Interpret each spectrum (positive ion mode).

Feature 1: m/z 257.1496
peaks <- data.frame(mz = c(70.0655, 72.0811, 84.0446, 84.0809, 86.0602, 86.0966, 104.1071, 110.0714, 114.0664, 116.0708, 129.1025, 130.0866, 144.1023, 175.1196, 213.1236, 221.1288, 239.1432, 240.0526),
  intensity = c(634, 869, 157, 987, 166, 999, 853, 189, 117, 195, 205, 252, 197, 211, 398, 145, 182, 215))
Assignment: Ion formula probably C12H21N2O4+. Confidence 0.80. RT 0.7 min.
Peak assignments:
- m/z 70.0655 C4H8N+
- m/z 72.0811 C4H10N+
- m/z 84.0446 C4H6NO+
- m/z 84.0809 C5H10N+
- m/z 86.0602 C4H8NO+
- m/z 86.0966 C5H12N+
- m/z 104.1071 C5H14NO+
- m/z 116.0708 C5H10NO2+
- m/z 129.1025 C6H13N2O+
- m/z 130.0866 C6H12NO2+
- m/z 144.1023 C7H14NO2+
- m/z 213.1236 C10H17N2O3+
- m/z 221.1288 C12H17N2O2+

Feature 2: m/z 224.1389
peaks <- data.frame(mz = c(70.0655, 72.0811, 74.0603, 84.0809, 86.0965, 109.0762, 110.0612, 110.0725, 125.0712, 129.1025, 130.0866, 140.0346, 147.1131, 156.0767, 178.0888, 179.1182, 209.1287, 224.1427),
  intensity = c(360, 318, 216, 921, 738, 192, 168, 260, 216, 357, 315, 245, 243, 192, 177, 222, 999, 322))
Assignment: Ion formula probably C11H18N3O2+. Confidence 0.79. RT 0.4 min.
Peak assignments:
- m/z 70.0655 C4H8N+
- m/z 72.0811 C4H10N+
- m/z 74.0603 C3H8NO+
- m/z 84.0809 C5H10N+
- m/z 86.0965 C5H12N+
- m/z 109.0762 C6H9N2+
- m/z 110.0612 C6H8NO+
- m/z 125.0712 C6H9N2O+
- m/z 129.1025 C6H13N2O+
- m/z 130.0866 C6H12NO2+
- m/z 147.1131 C6H15N2O2+
- m/z 156.0767 C6H10N3O2+
- m/z 179.1182 C10H15N2O+

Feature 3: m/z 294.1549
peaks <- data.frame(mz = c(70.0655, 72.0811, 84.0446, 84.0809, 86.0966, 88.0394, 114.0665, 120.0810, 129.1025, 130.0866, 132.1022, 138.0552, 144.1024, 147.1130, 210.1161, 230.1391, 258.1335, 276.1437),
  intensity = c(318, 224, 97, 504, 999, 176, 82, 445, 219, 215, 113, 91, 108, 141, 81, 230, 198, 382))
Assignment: Ion C12H24NO7+, likely [M+H]+ of C12H23NO7; structure open. Likely class: Carboxylic acids and derivatives. Confidence 0.90. RT 0.8 min.
Peak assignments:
- m/z 70.0655 C4H8N+
- m/z 72.0811 C4H10N+
- m/z 84.0446 C4H6NO+
- m/z 84.0809 C5H10N+
- m/z 86.0966 C5H12N+
- m/z 88.0394 C3H6NO2+
- m/z 120.0810 C8H10N+
- m/z 130.0866 C6H12NO2+
- m/z 132.1022 C6H14NO2+
- m/z 138.0552 C7H8NO2+
- m/z 144.1024 C7H14NO2+
- m/z 230.1391 C11H20NO4+
- m/z 258.1335 C12H20NO5+
- m/z 276.1437 C12H22NO6+
Ranked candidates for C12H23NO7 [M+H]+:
- CC(C)CC(NC(C=O)C(O)C(O)C(O)CO)C(=O)O: 7%
- CC(C)CC(NCC(=O)C(O)C(O)C(O)CO)C(=O)O: 6%
- other: 87%

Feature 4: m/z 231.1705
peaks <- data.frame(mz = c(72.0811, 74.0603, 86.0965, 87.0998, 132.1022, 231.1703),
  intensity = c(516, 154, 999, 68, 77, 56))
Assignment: [M+H]+ of C11H22N2O3; a weak lead is ValylIsoleucine, CCC(C)C(NC(=O)C(N)C(C)C)C(=O)O or something close to it. Likely class: Carboxylic acids and derivatives. Confidence 0.54. RT 0.8 min.
Peak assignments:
- m/z 72.0811 C4H10N+
- m/z 74.0603 C3H8NO+
- m/z 86.0965 C5H12N+
- m/z 132.1022 C6H14NO2+
- m/z 231.1703 C11H23N2O3+ (precursor)

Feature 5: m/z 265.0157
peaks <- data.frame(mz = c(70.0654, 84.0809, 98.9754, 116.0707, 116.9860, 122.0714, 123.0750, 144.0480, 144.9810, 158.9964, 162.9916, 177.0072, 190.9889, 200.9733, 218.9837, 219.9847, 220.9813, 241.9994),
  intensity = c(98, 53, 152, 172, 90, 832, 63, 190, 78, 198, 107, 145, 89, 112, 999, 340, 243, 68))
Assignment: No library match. No confident formula. RT 0.3 min.

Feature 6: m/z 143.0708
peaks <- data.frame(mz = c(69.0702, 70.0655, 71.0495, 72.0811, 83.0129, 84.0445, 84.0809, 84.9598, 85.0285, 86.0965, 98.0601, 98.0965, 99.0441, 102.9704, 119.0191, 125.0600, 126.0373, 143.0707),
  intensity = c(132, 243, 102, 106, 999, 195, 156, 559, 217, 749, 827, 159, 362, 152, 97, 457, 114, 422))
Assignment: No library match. No confident formula. Mass differences fit H2O to 125.0600, C2H2O3 to 69.0702. Small ions: 85.0285 C4H5O2+, 84.0445 C4H6NO+, 83.0129 C4H3O2+, 70.0655 C4H8N+, 69.0702 C5H9+. Commonly read as 84.0445 (glutamate or glutamine fragment), 70.0655 (proline immonium), though other structures fit. RT 0.6 min.

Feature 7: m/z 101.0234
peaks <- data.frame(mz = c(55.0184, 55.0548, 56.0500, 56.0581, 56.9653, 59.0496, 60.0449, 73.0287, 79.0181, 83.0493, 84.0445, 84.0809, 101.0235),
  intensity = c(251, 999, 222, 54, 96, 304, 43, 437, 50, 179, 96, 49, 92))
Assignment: Ion formula probably C4H5O3+. This spectrum alone may not be enough to confirm it. Much of the strong signal is not assigned to this ion. RT 0.5 min.

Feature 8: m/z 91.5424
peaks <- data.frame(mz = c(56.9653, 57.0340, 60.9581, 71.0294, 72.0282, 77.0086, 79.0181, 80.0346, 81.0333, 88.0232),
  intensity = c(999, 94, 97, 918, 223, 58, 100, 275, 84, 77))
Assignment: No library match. No confident formula. RT 0.5 min.

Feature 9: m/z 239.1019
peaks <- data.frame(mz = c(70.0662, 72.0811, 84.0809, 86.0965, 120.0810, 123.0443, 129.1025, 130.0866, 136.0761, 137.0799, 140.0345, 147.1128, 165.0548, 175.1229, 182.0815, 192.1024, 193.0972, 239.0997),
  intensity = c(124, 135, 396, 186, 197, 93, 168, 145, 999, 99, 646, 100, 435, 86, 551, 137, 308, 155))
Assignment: Likely Gly-Tyr, NCC(=O)NC(Cc1ccc(O)cc1)C(=O)O or a close isomer (C11H14N2O4, [M+H]+). Likely class: Carboxylic acids and derivatives. Confidence 0.86. RT 0.5 min.
Peak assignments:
- m/z 70.0662 C4H8N+
- m/z 72.0811 C4H10N+
- m/z 84.0809 C5H10N+
- m/z 86.0965 C5H12N+
- m/z 120.0810 C8H10N+
- m/z 123.0443 C7H7O2+
- m/z 130.0866 C6H12NO2+
- m/z 136.0761 C8H10NO+
- m/z 140.0345 C6H6NO3+
- m/z 165.0548 C9H9O3+
- m/z 182.0815 C9H12NO3+
- m/z 193.0972 C10H13N2O2+
Ranked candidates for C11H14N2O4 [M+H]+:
- Gly-Tyr, NCC(=O)NC(Cc1ccc(O)cc1)C(=O)O: 86%
- other: 14%

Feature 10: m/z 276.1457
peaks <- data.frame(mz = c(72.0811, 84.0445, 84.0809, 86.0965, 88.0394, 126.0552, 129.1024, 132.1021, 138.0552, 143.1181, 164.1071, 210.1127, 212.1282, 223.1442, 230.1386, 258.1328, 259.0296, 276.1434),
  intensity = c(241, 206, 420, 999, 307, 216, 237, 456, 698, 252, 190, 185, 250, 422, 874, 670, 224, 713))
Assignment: Ion formula probably C12H22NO6+. A better scan would help confirm this. Confidence 0.77. RT 0.5 min.
Peak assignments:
- m/z 72.0811 C4H10N+
- m/z 84.0445 C4H6NO+
- m/z 84.0809 C5H10N+
- m/z 86.0965 C5H12N+
- m/z 88.0394 C3H6NO2+
- m/z 126.0552 C6H8NO2+
- m/z 132.1021 C6H14NO2+
- m/z 138.0552 C7H8NO2+
- m/z 164.1071 C10H14NO+
- m/z 210.1127 C11H16NO3+
- m/z 212.1282 C11H18NO3+
- m/z 230.1386 C11H20NO4+
- m/z 258.1328 C12H20NO5+
- m/z 276.1434 C12H22NO6+ (precursor)

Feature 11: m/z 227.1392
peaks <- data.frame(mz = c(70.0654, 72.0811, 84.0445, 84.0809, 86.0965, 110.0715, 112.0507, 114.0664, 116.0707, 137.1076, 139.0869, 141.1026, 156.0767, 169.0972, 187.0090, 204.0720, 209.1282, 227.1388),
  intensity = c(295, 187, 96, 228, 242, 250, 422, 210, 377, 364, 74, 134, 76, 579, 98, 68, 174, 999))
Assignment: Ion formula probably C11H19N2O3+. This ion alone may not settle the call. Confidence 0.71. RT 0.4 min.
Peak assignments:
- m/z 70.0654 C4H8N+
- m/z 72.0811 C4H10N+
- m/z 84.0445 C4H6NO+
- m/z 84.0809 C5H10N+
- m/z 86.0965 C5H12N+
- m/z 116.0707 C5H10NO2+
- m/z 137.1076 C8H13N2+
- m/z 139.0869 C7H11N2O+
- m/z 141.1026 C7H13N2O+
- m/z 169.0972 C8H13N2O2+
- m/z 209.1282 C11H17N2O2+
- m/z 227.1388 C11H19N2O3+ (precursor)

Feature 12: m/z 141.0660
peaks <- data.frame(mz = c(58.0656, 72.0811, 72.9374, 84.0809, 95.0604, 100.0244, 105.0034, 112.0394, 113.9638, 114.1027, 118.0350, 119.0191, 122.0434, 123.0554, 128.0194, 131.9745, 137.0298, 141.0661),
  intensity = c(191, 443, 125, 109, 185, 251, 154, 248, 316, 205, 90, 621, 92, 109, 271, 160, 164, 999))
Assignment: Ion C6H9N2O2+, likely [M+H]+ of C6H8N2O2; structure open. Much of the strong signal is not assigned to this ion. RT 0.4 min.

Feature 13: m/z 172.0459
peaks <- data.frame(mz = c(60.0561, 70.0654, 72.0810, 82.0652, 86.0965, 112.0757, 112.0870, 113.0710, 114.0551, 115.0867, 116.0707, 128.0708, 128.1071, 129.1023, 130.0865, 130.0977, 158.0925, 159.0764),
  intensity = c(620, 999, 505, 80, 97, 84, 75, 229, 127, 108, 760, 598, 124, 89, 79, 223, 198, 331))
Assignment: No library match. No confident formula. RT 0.4 min.

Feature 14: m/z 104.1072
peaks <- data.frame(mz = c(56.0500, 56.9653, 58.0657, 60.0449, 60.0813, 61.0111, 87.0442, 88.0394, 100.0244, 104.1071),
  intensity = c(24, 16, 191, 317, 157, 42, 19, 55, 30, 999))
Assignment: [M]+ of C5H14NO, probably Choline, C[N+](C)(C)CCO. Likely class: Organonitrogen compounds. Confidence 0.84. RT 0.7 min.
Peak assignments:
- m/z 56.0500 C3H6N+
- m/z 58.0657 C3H8N+ dimethyliminium
- m/z 60.0449 C2H6NO+
- m/z 60.0813 C3H10N+ protonated trimethylamine
- m/z 104.1071 C5H14NO+ (precursor)
Ranked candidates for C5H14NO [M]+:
- Choline, C[N+](C)(C)CCO: 84%
- other: 16%

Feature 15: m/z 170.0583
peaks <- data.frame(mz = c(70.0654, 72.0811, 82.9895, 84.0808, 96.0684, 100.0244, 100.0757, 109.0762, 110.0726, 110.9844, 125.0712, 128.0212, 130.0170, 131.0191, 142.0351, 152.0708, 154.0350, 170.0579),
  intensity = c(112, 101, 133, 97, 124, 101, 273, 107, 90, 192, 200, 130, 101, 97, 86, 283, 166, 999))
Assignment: Ion formula probably C6H13KNO2+. This ion alone may not settle the call. RT 0.3 min.

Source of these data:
Species: Mus musculus
Acquired on: Q-Exactive
Preparation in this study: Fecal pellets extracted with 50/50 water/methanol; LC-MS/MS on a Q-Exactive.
Sample metadata: extract: 50/50 water/methanol; latitude and longitude as deposited: 32.84 N, 117.26 W; genotype: LDLR knockout; treatment: room air control; material: feces; setting: On counter; medium: high-fat diet; cage: 4; dose: 8 weeks; time: collection 1
Data set: Mouse Fecal Metabolites
